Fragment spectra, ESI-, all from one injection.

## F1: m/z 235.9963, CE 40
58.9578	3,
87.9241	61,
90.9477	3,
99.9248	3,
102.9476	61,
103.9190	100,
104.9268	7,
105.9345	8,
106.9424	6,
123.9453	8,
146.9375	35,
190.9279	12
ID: Reads as inorganic or metal-containing ion. The spectrum may be mixed. Observed at 140 s.

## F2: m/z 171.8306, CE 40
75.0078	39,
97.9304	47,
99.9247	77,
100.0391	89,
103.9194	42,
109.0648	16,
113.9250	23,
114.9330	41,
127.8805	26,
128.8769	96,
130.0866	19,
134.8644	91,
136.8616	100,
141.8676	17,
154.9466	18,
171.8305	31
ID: Reads as inorganic or metal-containing ion. The spectrum may be mixed. Observed at 140 s.

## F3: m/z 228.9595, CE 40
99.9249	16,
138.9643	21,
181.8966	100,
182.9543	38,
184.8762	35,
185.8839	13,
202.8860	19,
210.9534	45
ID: Reads as inorganic or metal-containing ion. The spectrum may be mixed. Observed at 140 s.

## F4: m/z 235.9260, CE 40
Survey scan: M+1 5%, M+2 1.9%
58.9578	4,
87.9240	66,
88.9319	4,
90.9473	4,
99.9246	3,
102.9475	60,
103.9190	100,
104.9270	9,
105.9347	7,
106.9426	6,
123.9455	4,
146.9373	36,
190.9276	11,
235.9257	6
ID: Reads as inorganic or metal-containing ion. Observed at 140 s.

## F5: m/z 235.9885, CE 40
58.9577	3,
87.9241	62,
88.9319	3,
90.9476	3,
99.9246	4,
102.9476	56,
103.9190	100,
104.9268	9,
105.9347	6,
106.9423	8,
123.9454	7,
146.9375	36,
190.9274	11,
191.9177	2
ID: Reads as inorganic or metal-containing ion. Observed at 140 s.

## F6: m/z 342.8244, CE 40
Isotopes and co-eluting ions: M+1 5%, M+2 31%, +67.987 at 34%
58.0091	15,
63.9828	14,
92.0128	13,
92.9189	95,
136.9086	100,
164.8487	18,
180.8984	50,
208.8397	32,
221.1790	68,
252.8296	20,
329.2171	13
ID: Reads as inorganic or metal-containing ion. Observed at 140 s.

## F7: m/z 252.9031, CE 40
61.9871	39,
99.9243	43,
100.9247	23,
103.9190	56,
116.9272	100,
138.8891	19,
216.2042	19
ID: Reads as inorganic or metal-containing ion. The spectrum may be mixed. Observed at 140 s.

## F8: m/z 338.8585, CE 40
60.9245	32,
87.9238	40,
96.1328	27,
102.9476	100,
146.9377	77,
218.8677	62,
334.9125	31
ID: Reads as inorganic or metal-containing ion. The spectrum may be mixed. Observed at 140 s.

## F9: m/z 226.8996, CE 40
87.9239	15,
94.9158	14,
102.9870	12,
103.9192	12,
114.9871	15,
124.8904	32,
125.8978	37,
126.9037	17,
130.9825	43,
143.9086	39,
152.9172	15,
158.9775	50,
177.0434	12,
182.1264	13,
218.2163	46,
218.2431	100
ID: Reads as inorganic or metal-containing ion. The spectrum may be mixed. Observed at 141 s.

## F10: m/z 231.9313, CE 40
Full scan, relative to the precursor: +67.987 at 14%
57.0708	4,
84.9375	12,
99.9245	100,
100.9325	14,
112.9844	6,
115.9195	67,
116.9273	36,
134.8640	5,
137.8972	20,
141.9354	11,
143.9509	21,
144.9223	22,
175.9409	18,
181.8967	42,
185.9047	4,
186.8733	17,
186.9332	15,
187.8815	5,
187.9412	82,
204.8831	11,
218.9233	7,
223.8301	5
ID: Reads as inorganic or metal-containing ion. Observed at 141 s.

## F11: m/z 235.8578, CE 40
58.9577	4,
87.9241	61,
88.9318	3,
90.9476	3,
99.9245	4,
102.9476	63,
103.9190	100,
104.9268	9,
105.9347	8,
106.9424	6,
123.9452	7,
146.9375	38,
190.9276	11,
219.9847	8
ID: Reads as inorganic or metal-containing ion. The spectrum may be mixed. Observed at 141 s.

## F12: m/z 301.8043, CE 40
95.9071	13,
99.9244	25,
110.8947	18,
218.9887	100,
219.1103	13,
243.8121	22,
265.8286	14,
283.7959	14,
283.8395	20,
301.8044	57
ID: Reads as inorganic or metal-containing ion. The spectrum may be mixed. Observed at 141 s.

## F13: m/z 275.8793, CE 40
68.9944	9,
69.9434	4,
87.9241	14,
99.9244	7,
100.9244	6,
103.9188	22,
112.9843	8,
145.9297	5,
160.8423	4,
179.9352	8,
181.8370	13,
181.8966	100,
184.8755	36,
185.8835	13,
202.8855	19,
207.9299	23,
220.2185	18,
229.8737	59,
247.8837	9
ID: Reads as inorganic or metal-containing ion. The spectrum may be mixed. Observed at 141 s.

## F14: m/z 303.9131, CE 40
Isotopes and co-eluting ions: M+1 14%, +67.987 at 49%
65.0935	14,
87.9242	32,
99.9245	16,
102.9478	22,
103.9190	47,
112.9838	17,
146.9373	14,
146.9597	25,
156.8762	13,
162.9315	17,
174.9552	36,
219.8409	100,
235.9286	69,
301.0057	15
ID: Reads as inorganic or metal-containing ion. Observed at 142 s.

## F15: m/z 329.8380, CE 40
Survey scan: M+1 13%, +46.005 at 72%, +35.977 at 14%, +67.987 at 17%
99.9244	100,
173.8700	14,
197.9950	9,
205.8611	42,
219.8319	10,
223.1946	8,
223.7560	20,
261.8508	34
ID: Reads as inorganic or metal-containing ion. Observed at 142 s.

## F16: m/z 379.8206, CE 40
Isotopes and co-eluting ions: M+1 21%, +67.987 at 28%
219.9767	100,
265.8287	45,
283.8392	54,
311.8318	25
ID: Reads as inorganic or metal-containing ion. Observed at 142 s.

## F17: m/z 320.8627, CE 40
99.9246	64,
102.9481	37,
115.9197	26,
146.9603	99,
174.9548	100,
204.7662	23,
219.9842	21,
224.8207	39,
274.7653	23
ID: Reads as inorganic or metal-containing ion. The spectrum may be mixed. Observed at 142 s.

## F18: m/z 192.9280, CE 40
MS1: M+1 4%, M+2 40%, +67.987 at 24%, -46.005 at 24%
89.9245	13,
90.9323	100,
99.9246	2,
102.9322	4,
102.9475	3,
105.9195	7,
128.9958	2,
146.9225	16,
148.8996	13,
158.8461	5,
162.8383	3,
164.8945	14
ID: Reads as inorganic or metal-containing ion. Observed at 142 s.

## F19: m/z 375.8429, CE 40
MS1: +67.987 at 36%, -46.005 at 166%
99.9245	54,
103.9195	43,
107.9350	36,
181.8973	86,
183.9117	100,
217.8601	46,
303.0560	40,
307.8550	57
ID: Reads as inorganic or metal-containing ion. Observed at 142 s.

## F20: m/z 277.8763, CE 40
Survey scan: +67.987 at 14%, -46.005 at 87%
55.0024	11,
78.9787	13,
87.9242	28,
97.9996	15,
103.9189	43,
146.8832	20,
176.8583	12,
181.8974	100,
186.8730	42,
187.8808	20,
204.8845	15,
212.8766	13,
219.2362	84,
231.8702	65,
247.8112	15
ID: Reads as inorganic or metal-containing ion. Observed at 142 s.

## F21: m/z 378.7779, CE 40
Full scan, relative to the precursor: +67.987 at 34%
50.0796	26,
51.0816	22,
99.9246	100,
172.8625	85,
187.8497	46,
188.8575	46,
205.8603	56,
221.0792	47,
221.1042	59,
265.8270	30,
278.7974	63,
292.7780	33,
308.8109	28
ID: Reads as inorganic or metal-containing ion. Observed at 142 s.

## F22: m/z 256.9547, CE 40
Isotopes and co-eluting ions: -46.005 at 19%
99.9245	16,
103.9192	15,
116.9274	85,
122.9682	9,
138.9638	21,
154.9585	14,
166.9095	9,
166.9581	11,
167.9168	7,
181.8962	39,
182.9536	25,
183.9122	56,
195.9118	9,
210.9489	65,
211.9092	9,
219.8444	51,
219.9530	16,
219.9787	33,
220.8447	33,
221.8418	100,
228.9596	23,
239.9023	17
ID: Reads as inorganic or metal-containing ion. Observed at 142 s.

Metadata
Organism: Edwardsiella tarda
Instrument: Agilent 6470A
Time: 5 h
Material: Bacterial cells
Medium: M9 minimal medium
Strain: ATCC 15947
Treatment: exogenous L-arginine
Sample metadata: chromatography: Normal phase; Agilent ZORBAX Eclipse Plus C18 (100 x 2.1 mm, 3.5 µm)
Title: Impact of Exogenous Arginine Addition on the Bacterial Metabolome
